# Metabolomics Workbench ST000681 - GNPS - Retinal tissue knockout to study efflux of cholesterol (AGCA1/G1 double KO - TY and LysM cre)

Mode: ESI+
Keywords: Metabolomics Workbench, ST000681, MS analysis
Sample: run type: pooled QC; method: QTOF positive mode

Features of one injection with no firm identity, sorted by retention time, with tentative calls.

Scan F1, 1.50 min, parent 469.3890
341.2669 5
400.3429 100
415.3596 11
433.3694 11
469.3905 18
No confident formula. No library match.

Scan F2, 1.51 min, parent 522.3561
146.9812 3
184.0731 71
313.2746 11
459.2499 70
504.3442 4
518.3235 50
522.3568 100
Composition C26H53NO7P+; not identified further.

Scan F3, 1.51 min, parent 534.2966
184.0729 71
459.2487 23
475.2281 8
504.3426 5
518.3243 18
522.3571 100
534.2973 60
Ion formula probably C24H50KNO7P+.

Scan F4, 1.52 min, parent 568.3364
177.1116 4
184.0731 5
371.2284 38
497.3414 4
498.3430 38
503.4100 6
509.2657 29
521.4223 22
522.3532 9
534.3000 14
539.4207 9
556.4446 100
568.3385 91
Ion formula probably C28H52NNaO7P+.

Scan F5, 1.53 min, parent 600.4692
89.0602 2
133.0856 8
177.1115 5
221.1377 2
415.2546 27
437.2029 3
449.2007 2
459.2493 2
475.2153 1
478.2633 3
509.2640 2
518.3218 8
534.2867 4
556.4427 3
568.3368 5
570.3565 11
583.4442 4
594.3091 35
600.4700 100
Composition C30H66NO10+; not identified further.

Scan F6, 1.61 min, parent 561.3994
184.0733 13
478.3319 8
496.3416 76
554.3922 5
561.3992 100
Ion formula probably C28H58NaO9+. Another ion of the same compound would help confirm this.

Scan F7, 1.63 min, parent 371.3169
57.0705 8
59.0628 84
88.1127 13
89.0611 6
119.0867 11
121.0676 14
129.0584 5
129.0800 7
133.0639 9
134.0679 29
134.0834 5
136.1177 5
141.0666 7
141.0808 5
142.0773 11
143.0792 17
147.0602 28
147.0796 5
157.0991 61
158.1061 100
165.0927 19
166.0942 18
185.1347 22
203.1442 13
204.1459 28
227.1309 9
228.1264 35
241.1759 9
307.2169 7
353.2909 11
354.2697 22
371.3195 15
Small ions: 88.1127 C5H14N+, 57.0705 C4H9+. No confident formula. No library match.

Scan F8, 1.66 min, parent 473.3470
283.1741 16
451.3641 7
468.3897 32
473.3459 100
Ion formula probably C24H50NaO7+.

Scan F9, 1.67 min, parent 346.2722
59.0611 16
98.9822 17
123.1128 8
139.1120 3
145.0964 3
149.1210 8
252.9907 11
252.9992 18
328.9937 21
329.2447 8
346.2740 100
Mass differences fit NH3 to 329.2447. Small ions: 145.0964 C6H13N2O2+, 139.1120 C9H15O+, 59.0611 C2H7N2+. No confident formula. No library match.

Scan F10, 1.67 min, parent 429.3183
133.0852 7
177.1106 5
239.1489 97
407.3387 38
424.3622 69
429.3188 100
Composition C22H46NaO6+; not identified further. Another ion of the same compound would help confirm this.

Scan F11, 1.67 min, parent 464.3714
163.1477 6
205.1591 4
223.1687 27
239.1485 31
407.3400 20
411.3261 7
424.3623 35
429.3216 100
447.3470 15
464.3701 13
Ion formula probably C28H50NO4+. A better scan would help confirm this.

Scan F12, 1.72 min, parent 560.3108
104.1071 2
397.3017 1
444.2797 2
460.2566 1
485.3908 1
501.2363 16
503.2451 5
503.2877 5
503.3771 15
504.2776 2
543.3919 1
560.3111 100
Tentatively the lipid LPC 18:1 (C26H52NO7P, [M+K]+). Another ion of the same compound would help confirm this. Estimated probability 0.66.
Annotated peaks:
  m/z 560.3111 precursor
  m/z 503.2877 C24H49KO6P+ (loss of C2H3NO)
  m/z 501.2363 C23H43KO7P+ (loss of C3H9N)
  m/z 460.2566 C21H44KNO5P+
  m/z 104.1071 C5H14NO+

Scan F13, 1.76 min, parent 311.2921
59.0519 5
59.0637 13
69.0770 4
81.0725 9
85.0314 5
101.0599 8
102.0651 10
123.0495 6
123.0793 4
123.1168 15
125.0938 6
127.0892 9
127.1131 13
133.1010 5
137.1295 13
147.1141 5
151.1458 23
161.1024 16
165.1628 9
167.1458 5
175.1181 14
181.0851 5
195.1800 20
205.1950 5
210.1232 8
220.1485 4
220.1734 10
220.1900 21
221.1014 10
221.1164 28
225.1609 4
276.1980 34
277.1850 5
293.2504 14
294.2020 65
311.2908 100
Small ions: 165.1628 C12H21+, 102.0651 C3H8N3O+, 101.0599 C5H9O2+. No confident formula. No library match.

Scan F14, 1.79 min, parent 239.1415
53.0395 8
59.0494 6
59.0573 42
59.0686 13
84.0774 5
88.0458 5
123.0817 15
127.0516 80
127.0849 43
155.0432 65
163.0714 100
Small ions: 59.0494 C3H7O+, 53.0395 C4H5+. No confident formula. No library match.

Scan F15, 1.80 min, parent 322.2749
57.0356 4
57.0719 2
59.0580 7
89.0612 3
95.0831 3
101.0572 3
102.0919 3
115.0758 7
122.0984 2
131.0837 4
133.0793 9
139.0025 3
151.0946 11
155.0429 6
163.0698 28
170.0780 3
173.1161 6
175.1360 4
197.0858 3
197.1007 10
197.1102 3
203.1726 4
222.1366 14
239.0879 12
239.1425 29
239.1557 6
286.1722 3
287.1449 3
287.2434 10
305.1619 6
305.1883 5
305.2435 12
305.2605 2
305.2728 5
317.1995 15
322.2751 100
Ion formula probably C20H36NO2+.
